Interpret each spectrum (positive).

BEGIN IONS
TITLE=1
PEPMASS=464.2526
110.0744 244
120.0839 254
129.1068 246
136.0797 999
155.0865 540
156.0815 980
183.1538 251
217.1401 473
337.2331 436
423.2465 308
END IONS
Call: Low-mass fragments fit 156.0815 C11H10N+, 155.0865 C12H11+. Retention time: 3.9 min.

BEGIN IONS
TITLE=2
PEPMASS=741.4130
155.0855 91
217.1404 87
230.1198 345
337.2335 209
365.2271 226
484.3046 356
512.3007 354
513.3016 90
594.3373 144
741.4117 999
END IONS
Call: Low-mass fragments fit 155.0855 C12H11+. Retention time: 3.8 min.

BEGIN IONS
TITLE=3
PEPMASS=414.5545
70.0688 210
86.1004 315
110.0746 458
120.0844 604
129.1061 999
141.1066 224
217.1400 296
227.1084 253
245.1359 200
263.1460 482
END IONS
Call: Not annotated. Retention time: 3.8 min.

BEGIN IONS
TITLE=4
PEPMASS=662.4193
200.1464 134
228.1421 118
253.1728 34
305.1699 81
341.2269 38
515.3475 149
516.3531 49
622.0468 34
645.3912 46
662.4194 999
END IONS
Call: Tentative formulas, best first: C36H60N3O6S+ (92% of fragment height). Neutral losses: NH3 to 645.3912. Retention time: 4.0 min.

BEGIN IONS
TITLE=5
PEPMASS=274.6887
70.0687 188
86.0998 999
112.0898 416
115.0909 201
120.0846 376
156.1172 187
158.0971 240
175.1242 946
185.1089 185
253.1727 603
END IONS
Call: Unassigned. Retention time: 3.8 min.

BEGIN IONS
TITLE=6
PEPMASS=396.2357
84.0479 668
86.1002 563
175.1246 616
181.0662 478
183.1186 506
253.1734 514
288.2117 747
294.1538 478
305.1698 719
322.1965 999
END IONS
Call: Unassigned. Retention time: 4.0 min.

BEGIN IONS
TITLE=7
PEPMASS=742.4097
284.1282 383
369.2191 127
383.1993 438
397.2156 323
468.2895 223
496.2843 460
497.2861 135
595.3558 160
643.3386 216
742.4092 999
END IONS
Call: Tentative formulas, best first: C36H60N3O13+ (97% of fragment height). Retention time: 3.5 min.

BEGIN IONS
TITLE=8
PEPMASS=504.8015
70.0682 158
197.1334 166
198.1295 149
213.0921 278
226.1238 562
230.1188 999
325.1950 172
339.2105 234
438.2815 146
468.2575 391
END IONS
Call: Not annotated. Retention time: 4.1 min.

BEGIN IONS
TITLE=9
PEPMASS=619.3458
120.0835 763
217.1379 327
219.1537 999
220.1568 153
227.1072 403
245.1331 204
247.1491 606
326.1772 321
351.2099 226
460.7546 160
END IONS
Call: Best ion formula, uncertain: C30H47N6O8+. The call may need more than this one scan. Retention time: 4.5 min.

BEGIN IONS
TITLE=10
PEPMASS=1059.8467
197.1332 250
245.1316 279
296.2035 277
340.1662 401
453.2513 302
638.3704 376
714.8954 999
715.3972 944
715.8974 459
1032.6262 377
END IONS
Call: Best ion formula, uncertain: C63H116N2O8P+. Retention time: 5.0 min.

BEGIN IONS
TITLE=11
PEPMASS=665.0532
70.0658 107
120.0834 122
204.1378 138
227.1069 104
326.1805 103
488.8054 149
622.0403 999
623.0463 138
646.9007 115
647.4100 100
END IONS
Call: Low-mass fragments fit 70.0658 C4H8N+. Retention time: 6.2 min.

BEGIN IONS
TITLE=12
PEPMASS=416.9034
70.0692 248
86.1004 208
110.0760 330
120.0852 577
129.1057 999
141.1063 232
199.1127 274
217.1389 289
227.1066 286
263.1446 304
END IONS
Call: Not annotated. Retention time: 3.8 min.

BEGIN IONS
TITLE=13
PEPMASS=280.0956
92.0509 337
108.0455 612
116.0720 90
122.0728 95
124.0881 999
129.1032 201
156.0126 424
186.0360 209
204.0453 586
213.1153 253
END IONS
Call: Low-mass fragments fit 129.1032 C6H13N2O+. Retention time: 3.0 min.

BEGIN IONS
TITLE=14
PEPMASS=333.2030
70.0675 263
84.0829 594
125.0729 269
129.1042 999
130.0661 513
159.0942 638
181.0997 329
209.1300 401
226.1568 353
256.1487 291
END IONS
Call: Low-mass fragments fit 130.0661 C9H8N+. Retention time: 3.2 min.

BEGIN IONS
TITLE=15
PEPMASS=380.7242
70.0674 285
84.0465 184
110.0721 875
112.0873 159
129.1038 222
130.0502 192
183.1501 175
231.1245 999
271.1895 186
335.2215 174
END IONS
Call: Low-mass fragments fit 130.0502 C5H8NO3+. Retention time: 2.8 min.

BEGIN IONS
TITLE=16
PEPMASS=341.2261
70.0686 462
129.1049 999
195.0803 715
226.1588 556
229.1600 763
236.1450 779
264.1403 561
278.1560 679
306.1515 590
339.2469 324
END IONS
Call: Not annotated. Retention time: 3.7 min.

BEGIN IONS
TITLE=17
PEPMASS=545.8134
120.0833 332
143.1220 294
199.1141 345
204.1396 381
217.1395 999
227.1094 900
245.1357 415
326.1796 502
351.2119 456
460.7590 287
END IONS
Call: Not annotated. Retention time: 4.2 min.

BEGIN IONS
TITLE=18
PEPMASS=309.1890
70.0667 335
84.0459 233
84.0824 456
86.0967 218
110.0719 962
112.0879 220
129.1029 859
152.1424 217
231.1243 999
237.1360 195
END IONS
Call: Low-mass fragments fit 129.1029 C6H13N2O+, 86.0967 C5H12N+. Retention time: 2.7 min.

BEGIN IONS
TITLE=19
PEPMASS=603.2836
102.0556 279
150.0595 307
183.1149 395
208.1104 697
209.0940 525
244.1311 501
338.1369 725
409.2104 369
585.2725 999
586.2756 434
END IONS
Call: Neutral losses: H2O to 585.2725. Low-mass fragments fit 102.0556 C4H8NO2+. Retention time: 3.0 min.

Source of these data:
Source given for the study: food metagenome
Mass spectrometer: maXis
Run details: setting: solid material, frozen; extract: ethanol-water (19:1); material: Cheese_cow_semi_hard_or_soft; method: C18 reverse phase UHPLC, ESI positive, Bruker maXis impact HD
Data set: GFOP - Food - Beverage - Data set 1
Tags: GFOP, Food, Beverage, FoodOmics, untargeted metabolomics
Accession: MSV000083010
